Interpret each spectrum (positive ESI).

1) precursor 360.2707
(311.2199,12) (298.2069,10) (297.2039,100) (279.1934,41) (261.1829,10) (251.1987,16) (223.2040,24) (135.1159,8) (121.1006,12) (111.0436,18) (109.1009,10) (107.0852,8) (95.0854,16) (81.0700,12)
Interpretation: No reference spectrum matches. Formula: undetermined. Small ions: 95.0854 C7H11+, 81.0700 C6H9+. Eluted at 12.4 min.

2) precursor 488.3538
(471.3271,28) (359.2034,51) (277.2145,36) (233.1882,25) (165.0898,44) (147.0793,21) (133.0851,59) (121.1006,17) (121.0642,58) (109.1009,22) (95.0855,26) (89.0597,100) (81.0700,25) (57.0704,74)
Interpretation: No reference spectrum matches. Formula: undetermined. Small ions: 95.0855 C7H11+, 89.0597 C4H9O2+, 81.0700 C6H9+, 57.0704 C4H9+. Possible markers: 89.0597 (polyethylene glycol unit). Eluted at 12.4 min.

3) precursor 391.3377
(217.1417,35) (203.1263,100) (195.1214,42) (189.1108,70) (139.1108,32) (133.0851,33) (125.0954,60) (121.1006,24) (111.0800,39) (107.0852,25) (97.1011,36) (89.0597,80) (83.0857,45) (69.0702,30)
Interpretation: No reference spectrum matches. Formula: undetermined. Small ions: 89.0597 C4H9O2+, 83.0857 C6H11+, 69.0702 C5H9+. Possible markers: 89.0597 (polyethylene glycol unit). Eluted at 12.4 min.

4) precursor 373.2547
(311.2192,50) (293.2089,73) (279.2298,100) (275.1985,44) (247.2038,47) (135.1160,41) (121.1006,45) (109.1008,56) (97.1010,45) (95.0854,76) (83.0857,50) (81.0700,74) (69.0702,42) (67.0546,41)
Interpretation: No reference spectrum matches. Formula: undetermined. Small ions: 83.0857 C6H11+, 81.0700 C6H9+, 69.0702 C5H9+, 67.0546 C5H7+. Eluted at 12.4 min.

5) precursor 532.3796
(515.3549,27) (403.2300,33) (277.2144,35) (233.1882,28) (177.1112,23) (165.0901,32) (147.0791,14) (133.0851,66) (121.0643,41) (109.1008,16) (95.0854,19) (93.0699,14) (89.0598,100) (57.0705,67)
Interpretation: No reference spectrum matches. Formula: undetermined. Neutral losses: NH3 to 515.3549. Small ions: 93.0699 C7H9+, 89.0598 C4H9O2+, 57.0705 C4H9+. Possible markers: 89.0598 (polyethylene glycol unit). Eluted at 12.4 min.

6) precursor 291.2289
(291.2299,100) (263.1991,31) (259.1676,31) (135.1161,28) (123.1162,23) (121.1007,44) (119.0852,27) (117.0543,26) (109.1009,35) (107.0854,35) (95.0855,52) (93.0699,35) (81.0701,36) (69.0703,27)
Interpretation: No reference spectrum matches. Formula: undetermined. Neutral losses: C2H4 to 263.1991. Small ions: 95.0855 C7H11+, 81.0701 C6H9+, 69.0703 C5H9+. Eluted at 12.4 min.

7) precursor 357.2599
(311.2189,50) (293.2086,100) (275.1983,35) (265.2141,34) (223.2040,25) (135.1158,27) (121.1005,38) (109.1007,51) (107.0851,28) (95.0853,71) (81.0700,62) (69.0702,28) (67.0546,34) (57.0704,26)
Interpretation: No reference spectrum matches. Formula: undetermined. Neutral losses: C2H6O to 311.2189. Small ions: 81.0700 C6H9+, 69.0702 C5H9+, 67.0546 C5H7+, 57.0704 C4H9+. Eluted at 12.4 min.

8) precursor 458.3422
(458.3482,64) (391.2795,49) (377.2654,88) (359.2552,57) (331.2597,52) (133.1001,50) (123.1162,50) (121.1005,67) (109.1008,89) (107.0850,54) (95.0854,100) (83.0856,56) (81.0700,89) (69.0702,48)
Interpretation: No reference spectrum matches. Formula: undetermined. Small ions: 83.0856 C6H11+, 81.0700 C6H9+, 69.0702 C5H9+. Eluted at 12.4 min.

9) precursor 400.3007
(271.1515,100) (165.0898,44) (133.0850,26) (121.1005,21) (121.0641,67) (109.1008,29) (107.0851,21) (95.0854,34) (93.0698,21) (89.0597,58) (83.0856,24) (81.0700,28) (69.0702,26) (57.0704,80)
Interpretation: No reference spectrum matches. Formula: undetermined. Small ions: 93.0698 C7H9+, 89.0597 C4H9O2+, 83.0856 C6H11+, 81.0700 C6H9+, 69.0702 C5H9+, 57.0704 C4H9+. Possible markers: 89.0597 (polyethylene glycol unit). Eluted at 12.4 min.

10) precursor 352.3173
(335.2916,85)[C17H39N2O4+ (NH3 lost)] (123.1161,41) (121.1005,31) (109.1008,74) (107.0851,29) (97.1010,27)[C7H13+] (95.0854,100)[C7H11+] (93.0697,27)[C7H9+] (89.0597,27) (83.0856,37)[C6H11+] (81.0700,96)[C6H9+] (69.0702,38)[C5H9+] (67.0546,49)[C5H7+] (57.0704,36)[C4H9+]
Interpretation: Best ion formula, uncertain: C17H42N3O4+. Eluted at 12.4 min.

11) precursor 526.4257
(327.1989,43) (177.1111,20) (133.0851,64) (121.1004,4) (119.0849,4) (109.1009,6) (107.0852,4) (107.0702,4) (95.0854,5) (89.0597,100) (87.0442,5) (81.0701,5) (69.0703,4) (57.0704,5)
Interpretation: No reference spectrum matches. Formula: undetermined. Small ions: 89.0597 C4H9O2+, 57.0704 C4H9+. Possible markers: 89.0597 (polyethylene glycol unit). Eluted at 12.4 min.

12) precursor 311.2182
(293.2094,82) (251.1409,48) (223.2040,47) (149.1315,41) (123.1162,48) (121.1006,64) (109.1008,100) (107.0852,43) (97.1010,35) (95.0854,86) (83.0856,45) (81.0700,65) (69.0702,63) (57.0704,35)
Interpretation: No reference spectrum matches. Formula: undetermined. Neutral losses: H2O to 293.2094. Small ions: 83.0856 C6H11+, 81.0700 C6H9+, 69.0702 C5H9+, 57.0704 C4H9+. Eluted at 12.4 min.

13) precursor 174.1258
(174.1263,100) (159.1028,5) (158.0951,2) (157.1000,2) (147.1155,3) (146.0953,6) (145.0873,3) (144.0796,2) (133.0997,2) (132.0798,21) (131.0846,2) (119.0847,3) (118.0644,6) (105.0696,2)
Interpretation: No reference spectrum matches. Formula: undetermined. Neutral losses: HCN to 147.1155, C2H4 to 146.0953, C3H6 to 132.0798, C4H8 to 118.0644. Eluted at 12.5 min.

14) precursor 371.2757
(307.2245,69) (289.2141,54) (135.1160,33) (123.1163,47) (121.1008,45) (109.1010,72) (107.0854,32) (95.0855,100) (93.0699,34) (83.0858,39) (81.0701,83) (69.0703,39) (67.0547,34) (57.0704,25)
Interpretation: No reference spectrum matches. Formula: undetermined. Small ions: 95.0855 C7H11+, 93.0699 C7H9+, 83.0858 C6H11+, 81.0701 C6H9+, 69.0703 C5H9+, 67.0547 C5H7+, 57.0704 C4H9+. Eluted at 12.5 min.

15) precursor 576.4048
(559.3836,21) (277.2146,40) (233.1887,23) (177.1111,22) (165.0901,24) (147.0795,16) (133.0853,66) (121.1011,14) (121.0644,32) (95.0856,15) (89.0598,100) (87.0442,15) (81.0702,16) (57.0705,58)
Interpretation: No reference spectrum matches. Formula: undetermined. Small ions: 95.0856 C7H11+, 89.0598 C4H9O2+, 87.0442 C4H7O2+, 81.0702 C6H9+, 57.0705 C4H9+. Possible markers: 89.0598 (polyethylene glycol unit). Eluted at 12.5 min.

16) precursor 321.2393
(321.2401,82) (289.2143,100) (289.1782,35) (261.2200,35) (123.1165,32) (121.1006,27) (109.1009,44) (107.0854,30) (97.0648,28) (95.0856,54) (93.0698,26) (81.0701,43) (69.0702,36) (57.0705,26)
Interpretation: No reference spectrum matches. Formula: undetermined. Neutral losses: CH4O to 289.2143, C2H4O2 to 261.2200. Small ions: 95.0856 C7H11+, 93.0698 C7H9+, 81.0701 C6H9+, 69.0702 C5H9+, 57.0705 C4H9+. Eluted at 12.5 min.

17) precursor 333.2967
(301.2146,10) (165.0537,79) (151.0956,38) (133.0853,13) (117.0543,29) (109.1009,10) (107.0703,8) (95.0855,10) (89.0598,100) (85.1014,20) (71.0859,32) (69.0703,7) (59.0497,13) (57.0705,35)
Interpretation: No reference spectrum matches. Formula: undetermined. Small ions: 107.0703 C4H11O3+, 95.0855 C7H11+, 89.0598 C4H9O2+, 85.1014 C6H13+, 71.0859 C5H11+, 69.0703 C5H9+, 59.0497 C3H7O+, 57.0705 C4H9+. Possible markers: 89.0598 (polyethylene glycol unit). Eluted at 12.5 min.

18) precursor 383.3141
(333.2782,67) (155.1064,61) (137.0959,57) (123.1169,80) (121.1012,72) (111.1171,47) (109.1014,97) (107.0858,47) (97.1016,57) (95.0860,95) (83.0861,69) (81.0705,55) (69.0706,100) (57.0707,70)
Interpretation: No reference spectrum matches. Formula: undetermined. Small ions: 111.1171 C8H15+, 109.1014 C8H13+, 107.0858 C8H11+, 97.1016 C7H13+, 95.0860 C7H11+, 83.0861 C6H11+, 81.0705 C6H9+, 69.0706 C5H9+, 57.0707 C4H9+. Eluted at 12.6 min.

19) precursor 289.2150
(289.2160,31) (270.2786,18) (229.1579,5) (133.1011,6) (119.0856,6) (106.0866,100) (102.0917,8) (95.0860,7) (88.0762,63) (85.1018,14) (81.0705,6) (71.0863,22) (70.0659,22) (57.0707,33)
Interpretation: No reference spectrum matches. Formula: undetermined. Small ions: 95.0860 C7H11+, 88.0762 C4H10NO+, 85.1018 C6H13+, 81.0705 C6H9+, 71.0863 C5H11+, 70.0659 C4H8N+, 57.0707 C4H9+. Possible markers: 70.0659 (proline immonium). Eluted at 12.6 min.

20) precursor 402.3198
(353.2697,28)[C21H37O4+ (CH7NO lost)] (335.2583,29) (321.2428,46) (307.2637,100) (303.2324,72) (275.2376,36) (135.1171,28)[C10H15+] (123.1174,40)[C9H15+] (121.1018,30) (109.1018,56)[C8H13+] (95.0863,78)[C7H11+] (83.0865,30)[C6H11+] (81.0708,67)[C6H9+] (69.0709,31)[C5H9+]
Interpretation: C22H44NO5+; most likely C22H40O5 as [M+NH4]+. No structure assigned. Eluted at 12.6 min.

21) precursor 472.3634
(440.2440,73) (391.2845,56) (373.2745,49) (236.0559,100) (135.1174,50)[C10H15+] (123.1175,55)[C9H15+] (121.1019,61) (109.1020,87)[C8H13+] (107.0864,58)[C8H11+] (95.0864,97)[C7H11+] (93.0709,46)[C7H9+] (83.0865,48)[C6H11+] (81.0708,73)[C6H9+] (57.0710,45)[C4H9+]
Interpretation: C26H50NO6+; most likely C26H46O6 as [M+NH4]+. No structure assigned. Eluted at 12.6 min.

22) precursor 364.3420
(199.1696,7) (151.0971,100)[C6H15O4+] (133.0866,15) (129.0917,12)[C7H13O2+] (121.1019,6) (109.1019,8)[C8H13+] (107.0713,8)[C4H11O3+] (95.0865,10)[C7H11+] (89.0607,99) (87.0450,17)[C4H7O2+] (81.0710,7)[C6H9+] (71.0867,10)[C5H11+] (69.0710,7)[C5H9+] (57.0710,11)[C4H9+]
Interpretation: C20H46NO4+; most likely C20H42O4 as [M+NH4]+. No structure assigned. Eluted at 12.7 min.
Chance of each structure for C20H42O4 [M+NH4]+: 44% 2-[2-(2-tetradecoxyethoxy)ethoxy]ethanol, CCCCCCCCCCCCCCOCCOCCOCCO | 6% 2-[2-(2-tetradecan-2-yloxyethoxy)ethoxy]ethanol, CCCCCCCCCCCCC(C)OCCOCCOCCO | 50% other

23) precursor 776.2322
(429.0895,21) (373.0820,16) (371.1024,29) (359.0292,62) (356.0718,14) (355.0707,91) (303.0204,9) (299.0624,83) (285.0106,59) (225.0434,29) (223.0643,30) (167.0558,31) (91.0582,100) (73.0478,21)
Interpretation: Reads as siloxane background ion. Eluted at 12.7 min.

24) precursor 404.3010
(231.1593,52) (217.1437,83) (203.1281,100) (189.1125,55) (139.1120,60)[C9H15O+] (135.1171,40)[C10H15+] (125.0965,72)[C8H13O+] (121.1017,49) (111.0810,44)[C7H11O+] (107.0862,36)[C8H11+] (97.1019,47)[C7H13+] (83.0864,50)[C6H11+] (81.0708,37)[C6H9+] (69.0709,47)[C5H9+]
Interpretation: C21H42NO6+; most likely C21H38O6 as [M+NH4]+. No structure assigned. Class: Fatty Acyls. Eluted at 12.8 min.

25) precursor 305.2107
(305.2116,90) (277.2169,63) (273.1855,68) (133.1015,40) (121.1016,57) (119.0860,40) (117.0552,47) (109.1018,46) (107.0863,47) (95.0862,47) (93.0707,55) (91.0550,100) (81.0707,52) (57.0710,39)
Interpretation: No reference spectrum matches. Formula: undetermined. Neutral losses: CO to 277.2169, CH4O to 273.1855. Small ions: 119.0860 C9H11+, 117.0552 C5H9O3+, 109.1018 C8H13+, 107.0863 C8H11+, 95.0862 C7H11+, 93.0707 C7H9+, 91.0550 C7H7+, 81.0707 C6H9+, 57.0710 C4H9+. Possible markers: 91.0550 (benzyl or tropylium). Eluted at 12.8 min.

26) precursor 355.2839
(355.2831,22)[precursor] (305.2481,100) (291.2323,27) (277.2533,23)[C17H34NaO+ (C2H6O3 lost)] (133.1016,22) (121.1017,27) (109.1019,28)[C8H13+] (107.0862,23)[C8H11+] (97.1019,25)[C7H13+] (95.0863,38)[C7H11+] (83.0865,27)[C6H11+] (81.0709,33)[C6H9+] (69.0709,33)[C5H9+] (57.0710,29)[C4H9+]
Interpretation: C19H40NaO4+; most likely C19H40O4 as [M+Na]+. No structure assigned. Another ion of the same compound would help confirm this. Eluted at 12.8 min.

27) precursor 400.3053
(271.1544,100) (165.0915,33)[C10H13O2+] (133.0866,18) (123.1174,16)[C9H15+] (121.0653,53)[C8H9O+] (109.1019,19)[C8H13+] (107.0863,13)[C8H11+] (95.0863,24)[C7H11+] (93.0706,15)[C7H9+] (89.0606,44) (83.0865,17)[C6H11+] (81.0708,18)[C6H9+] (69.0709,13)[C5H9+] (57.0709,52)[C4H9+]
Interpretation: Best ion formula, uncertain: C22H42NO5+. The call may need more than this one scan. Eluted at 12.8 min.

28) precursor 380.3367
(195.1232,87) (133.0863,53) (121.1017,11) (109.1019,18)[C8H13+] (107.0862,15)[C8H11+] (107.0710,11)[C4H11O3+] (97.1021,11)[C7H13+] (95.0863,23)[C7H11+] (93.0705,12)[C7H9+] (89.0606,100) (83.0864,13)[C6H11+] (81.0708,17)[C6H9+] (69.0709,16)[C5H9+] (57.0710,17)[C4H9+]
Interpretation: [M+NH4]+ of C20H42O5; probably 3,6,9,12-Tetraoxatetracosan-1-ol, CCCCCCCCCCCCOCCOCCOCCOCCO or a near isomer. Class: Organooxygen compounds. Eluted at 12.8 min.
Chance of each structure for C20H42O5 [M+NH4]+: 27% 3,6,9,12-Tetraoxatetracosan-1-ol, CCCCCCCCCCCCOCCOCCOCCOCCO | 73% other

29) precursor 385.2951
(303.2322,29) (135.1173,34)[C10H15+] (133.1017,27) (123.1175,46)[C9H15+] (121.1019,46) (109.1020,100)[C8H13+] (107.0864,29)[C8H11+] (97.1022,26)[C7H13+] (95.0865,96)[C7H11+] (93.0707,32)[C7H9+] (83.0866,46)[C6H11+] (81.0710,81)[C6H9+] (69.0710,47)[C5H9+] (67.0555,35)[C5H7+]
Interpretation: [M+Na]+ of C20H42O5; probably 3,6,9,12-Tetraoxatetracosan-1-ol, CCCCCCCCCCCCOCCOCCOCCOCCO or a near isomer. Another ion of the same compound would help confirm this. Eluted at 12.9 min.

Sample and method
Listed for the study as a whole: Synechococcus, environmental samples
Mass spectrometer: Q Exactive
This injection: material: marine DOM; method: Pos mode, MS2
Title: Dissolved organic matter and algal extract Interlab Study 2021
